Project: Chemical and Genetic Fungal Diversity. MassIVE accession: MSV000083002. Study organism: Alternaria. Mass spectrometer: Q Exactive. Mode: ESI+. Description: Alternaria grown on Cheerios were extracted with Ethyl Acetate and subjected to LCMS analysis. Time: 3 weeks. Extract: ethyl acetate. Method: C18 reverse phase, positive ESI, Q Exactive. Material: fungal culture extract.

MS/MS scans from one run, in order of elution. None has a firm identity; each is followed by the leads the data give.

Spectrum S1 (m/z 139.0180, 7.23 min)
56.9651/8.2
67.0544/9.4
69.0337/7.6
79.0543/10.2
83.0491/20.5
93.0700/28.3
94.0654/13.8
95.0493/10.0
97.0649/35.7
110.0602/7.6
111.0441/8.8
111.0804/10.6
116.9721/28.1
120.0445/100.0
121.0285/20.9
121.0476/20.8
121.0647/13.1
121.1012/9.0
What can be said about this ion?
Unknown.

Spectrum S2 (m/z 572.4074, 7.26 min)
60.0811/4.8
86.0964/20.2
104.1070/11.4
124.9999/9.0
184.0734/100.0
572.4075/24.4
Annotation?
Tentatively the lipid LPC 23:2 or its isomer PC O-23:2 (C31H60NO7P, [M+H-H2O]+).
Assigned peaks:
  572.4075 C31H59NO6P+ precursor
  184.0734 C5H15NO4P+
  124.9999 C2H6O4P+
  104.1070 C5H14NO+
  86.0964 C5H12N+
  60.0811 C3H10N+

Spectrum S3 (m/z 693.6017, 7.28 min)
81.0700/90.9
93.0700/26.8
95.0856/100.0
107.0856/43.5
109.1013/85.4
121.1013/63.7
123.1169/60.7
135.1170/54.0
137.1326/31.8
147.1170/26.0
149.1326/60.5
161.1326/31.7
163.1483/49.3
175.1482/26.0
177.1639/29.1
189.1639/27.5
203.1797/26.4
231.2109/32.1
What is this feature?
Candidate ion formulas, none certain: C43H81O6+, score 0.65. If right, neutral C43H80O6, [M+H]+. Under C43H81O6+: assigned ions: 231.2109 C17H27+, 203.1797 C15H23+, 189.1639 C14H21+, 177.1639 C13H21+, 175.1482 C13H19+, 163.1483 C12H19+, 161.1326 C12H17+, 149.1326 C11H17+, 147.1170 C11H15+, 137.1326 C10H17+, 135.1170 C10H15+, 123.1169 C9H15+, 121.1013 C9H13+, 109.1013 C8H13+, 107.0856 C8H11+, 95.0856 C7H11+, 93.0700 C7H9+, 81.0700 C6H9+.

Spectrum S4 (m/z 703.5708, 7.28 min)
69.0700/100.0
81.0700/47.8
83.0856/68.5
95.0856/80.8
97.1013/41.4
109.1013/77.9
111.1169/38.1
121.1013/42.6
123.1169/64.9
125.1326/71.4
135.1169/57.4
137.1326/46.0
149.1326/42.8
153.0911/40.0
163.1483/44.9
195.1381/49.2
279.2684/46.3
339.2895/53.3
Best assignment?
Candidate ion formulas, none certain: C40H79O9+, score 0.54. If right, neutral C40H78O9, [M+H]+. Under C40H79O9+: peaks explained: 339.2895 C21H39O3+, 279.2684 C19H35O+, 195.1381 C12H19O2+, 163.1483 C12H19+, 153.0911 C9H13O2+, 149.1326 C11H17+, 137.1326 C10H17+, 135.1169 C10H15+, 125.1326 C9H17+, 123.1169 C9H15+, 121.1013 C9H13+, 111.1169 C8H15+, 109.1013 C8H13+, 97.1013 C7H13+, 95.0856 C7H11+, 83.0856 C6H11+, 81.0700 C6H9+, 69.0700 C5H9+.

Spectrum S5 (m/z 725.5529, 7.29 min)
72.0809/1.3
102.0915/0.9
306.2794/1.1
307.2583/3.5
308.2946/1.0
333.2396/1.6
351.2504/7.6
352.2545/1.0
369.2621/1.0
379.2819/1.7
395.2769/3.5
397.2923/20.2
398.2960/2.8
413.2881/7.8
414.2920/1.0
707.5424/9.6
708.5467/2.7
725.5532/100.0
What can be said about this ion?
Neutral losses: H2O to 707.5424. By mass alone: 72.0809 C4H10N+.

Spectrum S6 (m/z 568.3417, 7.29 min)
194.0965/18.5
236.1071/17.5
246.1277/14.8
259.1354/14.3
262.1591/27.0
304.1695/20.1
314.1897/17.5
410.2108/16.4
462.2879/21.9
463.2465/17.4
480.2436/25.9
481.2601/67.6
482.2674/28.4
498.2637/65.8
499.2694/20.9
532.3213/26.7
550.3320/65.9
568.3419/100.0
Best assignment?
Neutral losses: H2O to 550.3320, 2 H2O to 532.3213.

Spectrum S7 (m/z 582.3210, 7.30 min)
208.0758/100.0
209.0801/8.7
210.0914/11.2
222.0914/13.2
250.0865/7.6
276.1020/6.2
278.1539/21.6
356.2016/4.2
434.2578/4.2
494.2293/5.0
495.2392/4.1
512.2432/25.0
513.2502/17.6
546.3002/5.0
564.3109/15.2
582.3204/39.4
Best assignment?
Tentative composition C37H44NO5+. This scan alone may not settle the call.
Assigned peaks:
  582.3204 C37H44NO5+ precursor
  564.3109 C37H42NO4+ loss of H2O
  546.3002 C37H40NO3+ loss of 2 H2O
  513.2502 C32H35NO5+•
  512.2432 C32H34NO5+ loss of C5H10
  356.2016 C25H26NO+
  278.1539 C19H20NO+
  276.1020 C18H14NO2+
  250.0865 C16H12NO2+
  222.0914 C15H12NO+
  210.0914 C14H12NO+
  208.0758 C14H10NO+

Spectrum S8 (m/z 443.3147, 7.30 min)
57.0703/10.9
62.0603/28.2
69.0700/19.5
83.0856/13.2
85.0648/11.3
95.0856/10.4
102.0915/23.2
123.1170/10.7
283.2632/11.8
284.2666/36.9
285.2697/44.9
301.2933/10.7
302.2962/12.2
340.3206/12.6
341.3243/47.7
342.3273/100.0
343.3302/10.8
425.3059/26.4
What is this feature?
Tentative composition C28H43O4+. This scan alone may not settle the call.
Assigned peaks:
  425.3059 C28H41O3+ loss of H2O
  342.3273 C25H42+•
  302.2962 C22H38+•
  283.2632 C18H35O2+ loss of C10H8O2
  123.1170 C9H15+
  95.0856 C7H11+
  85.0648 C5H9O+
  83.0856 C6H11+
  69.0700 C5H9+
  57.0703 C4H9+

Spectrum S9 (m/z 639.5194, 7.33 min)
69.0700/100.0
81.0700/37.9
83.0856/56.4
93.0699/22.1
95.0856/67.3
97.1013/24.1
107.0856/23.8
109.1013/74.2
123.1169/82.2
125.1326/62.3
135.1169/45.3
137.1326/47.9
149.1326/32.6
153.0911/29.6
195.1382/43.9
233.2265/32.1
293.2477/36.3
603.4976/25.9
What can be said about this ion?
Neutral losses: 2 H2O to 603.4976. Candidate ion formulas, none certain: C38H71O7+, score 0.87. If right, neutral C38H70O7, [M+H]+. Under C38H71O7+: assigned ions: 603.4976 C38H67O5+, 293.2477 C19H33O2+, 233.2265 C17H29+, 195.1382 C12H19O2+, 153.0911 C9H13O2+, 149.1326 C11H17+, 137.1326 C10H17+, 135.1169 C10H15+, 125.1326 C9H17+, 123.1169 C9H15+, 109.1013 C8H13+, 107.0856 C8H11+, 97.1013 C7H13+, 95.0856 C7H11+, 93.0699 C7H9+, 83.0856 C6H11+, 81.0700 C6H9+, 69.0700 C5H9+.

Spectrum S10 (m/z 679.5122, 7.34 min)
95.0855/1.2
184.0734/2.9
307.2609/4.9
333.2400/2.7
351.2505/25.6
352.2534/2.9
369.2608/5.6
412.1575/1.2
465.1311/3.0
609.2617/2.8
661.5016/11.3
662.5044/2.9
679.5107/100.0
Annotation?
Tentatively the lipid MG 16:1 (C19H36O4, [2M+Na]+). This ion alone may not settle the call.
Assigned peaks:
  679.5107 C38H72NaO8+ precursor
  661.5016 C38H70NaO7+ loss of H2O
  369.2608 C19H38NaO5+
  351.2505 C19H36NaO4+
  333.2400 C19H34NaO3+
  307.2609 C18H36NaO2+
  184.0734 C9H12O4+•
  95.0855 C7H11+

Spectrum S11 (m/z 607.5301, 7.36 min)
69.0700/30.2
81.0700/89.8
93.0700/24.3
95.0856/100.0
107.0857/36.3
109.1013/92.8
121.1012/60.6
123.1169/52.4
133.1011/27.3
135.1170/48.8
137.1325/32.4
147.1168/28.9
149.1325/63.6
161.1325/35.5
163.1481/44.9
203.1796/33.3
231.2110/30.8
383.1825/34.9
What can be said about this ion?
Tentative composition C38H71O5+.
Assigned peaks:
  231.2110 C17H27+
  203.1796 C15H23+
  163.1481 C12H19+
  161.1325 C12H17+
  149.1325 C11H17+
  147.1168 C11H15+
  137.1325 C10H17+
  135.1170 C10H15+
  133.1011 C10H13+
  123.1169 C9H15+
  121.1012 C9H13+
  109.1013 C8H13+
  107.0857 C8H11+
  95.0856 C7H11+
  93.0700 C7H9+
  81.0700 C6H9+
  69.0700 C5H9+

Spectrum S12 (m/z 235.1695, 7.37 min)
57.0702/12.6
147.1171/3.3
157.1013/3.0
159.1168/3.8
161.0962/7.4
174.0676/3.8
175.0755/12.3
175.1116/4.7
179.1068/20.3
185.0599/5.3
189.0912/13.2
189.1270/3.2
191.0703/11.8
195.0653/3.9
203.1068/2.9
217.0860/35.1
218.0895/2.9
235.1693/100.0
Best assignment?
C15H23O2+; most likely C15H22O2 as [M+H]+. No structure assigned.

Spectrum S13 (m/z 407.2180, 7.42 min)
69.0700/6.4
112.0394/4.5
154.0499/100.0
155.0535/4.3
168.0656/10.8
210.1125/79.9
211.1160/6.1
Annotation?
By mass alone: 168.0656 C8H10NO3+, 154.0499 C7H8NO3+, 69.0700 C5H9+. Candidate ion formulas, none certain: C21H31N2O6+, score 0.42.

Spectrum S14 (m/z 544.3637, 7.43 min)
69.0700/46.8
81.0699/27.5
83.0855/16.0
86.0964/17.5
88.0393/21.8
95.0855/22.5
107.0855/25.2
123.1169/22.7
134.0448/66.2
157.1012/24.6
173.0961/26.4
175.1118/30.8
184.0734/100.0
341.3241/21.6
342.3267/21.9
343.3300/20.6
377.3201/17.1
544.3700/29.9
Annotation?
Candidate ion formulas, none certain: C32H50NO6+, score 0.76. Under C32H50NO6+: peaks explained: 377.3201 C28H41+, 175.1118 C12H15O+, 173.0961 C12H13O+, 157.1012 C12H13+, 123.1169 C9H15+, 107.0855 C8H11+, 95.0855 C7H11+, 83.0855 C6H11+, 81.0699 C6H9+, 69.0700 C5H9+.

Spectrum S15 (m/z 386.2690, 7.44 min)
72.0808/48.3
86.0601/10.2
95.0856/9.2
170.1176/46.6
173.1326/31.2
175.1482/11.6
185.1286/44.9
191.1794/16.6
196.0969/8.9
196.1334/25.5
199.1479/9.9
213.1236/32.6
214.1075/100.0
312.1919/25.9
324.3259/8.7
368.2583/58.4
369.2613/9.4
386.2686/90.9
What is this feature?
C24H36NO3+; most likely C24H35NO3 as [M+H]+. No structure assigned.
Assigned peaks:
  386.2686 C24H36NO3+ precursor
  368.2583 C24H34NO2+ loss of H2O
  199.1479 C15H19+ loss of C9H17NO3
  196.1334 C11H18NO2+ loss of C13H18O
  196.0969 C10H14NO3+ loss of C14H22
  191.1794 C14H23+ loss of C10H13NO3
  175.1482 C13H19+
  173.1326 C13H17+
  170.1176 C9H16NO2+
  95.0856 C7H11+
  86.0601 C4H8NO+
  72.0808 C4H10N+
